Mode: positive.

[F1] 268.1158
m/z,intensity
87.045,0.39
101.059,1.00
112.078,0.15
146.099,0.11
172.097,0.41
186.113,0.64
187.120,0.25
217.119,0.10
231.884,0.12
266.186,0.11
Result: Tentative formulas, best first: C13H18NO5+, score 0.14. Fragments with one fitting formula: 87.045 C4H7O2+. Retention 777 s.

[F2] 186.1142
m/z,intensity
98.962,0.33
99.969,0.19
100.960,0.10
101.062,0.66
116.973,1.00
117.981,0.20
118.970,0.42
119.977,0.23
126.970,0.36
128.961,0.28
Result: Tentative composition C9H16NO3+. The call may need more than this one scan. Much of the strong signal is not assigned to this ion. Retention 769 s.

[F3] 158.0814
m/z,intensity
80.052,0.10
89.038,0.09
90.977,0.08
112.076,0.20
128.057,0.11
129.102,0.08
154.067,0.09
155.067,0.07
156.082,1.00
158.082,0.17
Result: Tentative composition C7H12NO3+. A better scan would help confirm this. Much of the strong signal is not assigned to this ion. Retention 746 s.

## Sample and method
Source given for the study: environmental samples
MS platform: maXis
Preparation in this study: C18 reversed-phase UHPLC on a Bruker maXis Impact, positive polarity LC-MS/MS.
Setting: cave
Material: bacterial isolate
Project: Cave Bacteria Metabolic Profiling
